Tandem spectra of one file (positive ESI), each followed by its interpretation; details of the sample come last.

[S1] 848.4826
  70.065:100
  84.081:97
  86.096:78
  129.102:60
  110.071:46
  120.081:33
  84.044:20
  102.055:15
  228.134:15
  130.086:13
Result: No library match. Formula: undetermined. Fragments with one fitting formula: 130.086 C6H12NO2+, 129.102 C6H13N2O+, 120.081 C8H10N+, 110.071 C5H8N3+, 102.055 C4H8NO2+, 86.096 C5H12N+, 84.081 C5H10N+, 84.044 C4H6NO+, 70.065 C4H8N+. Often a marker: 120.081 (phenylalanine immonium), 110.071 (histidine immonium), 86.096 (leucine or isoleucine immonium); isomers are possible. RT = 275 s

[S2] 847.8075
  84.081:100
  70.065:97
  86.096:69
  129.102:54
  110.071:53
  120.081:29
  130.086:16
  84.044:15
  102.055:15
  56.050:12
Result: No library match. Formula: undetermined. Fragments with one fitting formula: 130.086 C6H12NO2+, 129.102 C6H13N2O+, 120.081 C8H10N+, 110.071 C5H8N3+, 102.055 C4H8NO2+, 86.096 C5H12N+, 84.081 C5H10N+, 84.044 C4H6NO+, 70.065 C4H8N+, 56.050 C3H6N+. Often a marker: 120.081 (phenylalanine immonium), 110.071 (histidine immonium), 86.096 (leucine or isoleucine immonium); isomers are possible. RT = 276 s

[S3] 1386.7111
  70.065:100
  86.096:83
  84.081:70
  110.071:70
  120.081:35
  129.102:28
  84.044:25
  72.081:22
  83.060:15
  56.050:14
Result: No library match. Formula: undetermined. Fragments with one fitting formula: 129.102 C6H13N2O+, 120.081 C8H10N+, 110.071 C5H8N3+, 86.096 C5H12N+, 84.081 C5H10N+, 84.044 C4H6NO+, 83.060 C4H7N2+, 72.081 C4H10N+, 70.065 C4H8N+, 56.050 C3H6N+. Often a marker: 120.081 (phenylalanine immonium), 110.071 (histidine immonium), 86.096 (leucine or isoleucine immonium); isomers are possible. RT = 285 s

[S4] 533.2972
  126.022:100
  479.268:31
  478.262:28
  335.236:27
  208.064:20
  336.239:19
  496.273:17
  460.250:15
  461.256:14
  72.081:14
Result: C26H46NO8S+; most likely C26H45NO8S as [M+H]+. No structure assigned. What was isolated is the M+1 isotope of that ion. Estimated probability 0.72. RT = 286 s

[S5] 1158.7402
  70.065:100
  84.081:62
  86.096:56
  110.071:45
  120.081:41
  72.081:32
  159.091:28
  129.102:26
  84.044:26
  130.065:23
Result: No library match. Formula: undetermined. Fragments with one fitting formula: 159.091 C10H11N2+, 130.065 C9H8N+, 129.102 C6H13N2O+, 120.081 C8H10N+, 110.071 C5H8N3+, 86.096 C5H12N+, 84.081 C5H10N+, 84.044 C4H6NO+, 72.081 C4H10N+, 70.065 C4H8N+. Often a marker: 159.091 (tryptophan immonium), 130.065 (indole methylene), 120.081 (phenylalanine immonium); isomers are possible. RT = 288 s

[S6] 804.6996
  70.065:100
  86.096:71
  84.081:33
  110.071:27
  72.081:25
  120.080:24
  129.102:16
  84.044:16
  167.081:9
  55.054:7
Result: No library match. Formula: undetermined. Fragments with one fitting formula: 167.081 C8H11N2O2+, 129.102 C6H13N2O+, 120.080 C8H10N+, 110.071 C5H8N3+, 86.096 C5H12N+, 84.081 C5H10N+, 84.044 C4H6NO+, 72.081 C4H10N+, 70.065 C4H8N+, 55.054 C4H7+. Often a marker: 120.080 (phenylalanine immonium), 110.071 (histidine immonium), 86.096 (leucine or isoleucine immonium); isomers are possible. RT = 289 s

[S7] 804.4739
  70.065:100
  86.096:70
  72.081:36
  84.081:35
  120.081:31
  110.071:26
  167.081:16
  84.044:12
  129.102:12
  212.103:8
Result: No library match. Formula: undetermined. Fragments with one fitting formula: 167.081 C8H11N2O2+, 129.102 C6H13N2O+, 120.081 C8H10N+, 110.071 C5H8N3+, 86.096 C5H12N+, 84.081 C5H10N+, 84.044 C4H6NO+, 72.081 C4H10N+, 70.065 C4H8N+. Often a marker: 120.081 (phenylalanine immonium), 110.071 (histidine immonium), 86.096 (leucine or isoleucine immonium); isomers are possible. RT = 289 s

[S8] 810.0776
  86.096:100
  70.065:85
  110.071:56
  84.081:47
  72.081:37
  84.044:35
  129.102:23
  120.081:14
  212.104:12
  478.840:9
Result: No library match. Formula: undetermined. Fragments with one fitting formula: 129.102 C6H13N2O+, 120.081 C8H10N+, 110.071 C5H8N3+, 86.096 C5H12N+, 84.081 C5H10N+, 84.044 C4H6NO+, 72.081 C4H10N+, 70.065 C4H8N+. Often a marker: 110.071 (histidine immonium), 86.096 (leucine or isoleucine immonium), 84.081 (lysine or pipecolate immonium); isomers are possible. RT = 289 s

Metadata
Species: Mus musculus
Acquired on: Q Exactive
Genotype: Baat knockout
Extract: 70% methanol
Material: duodenum
Data set: BAAT knockout mouse metabolome
Keywords: Mouse, bile acid, BAAT
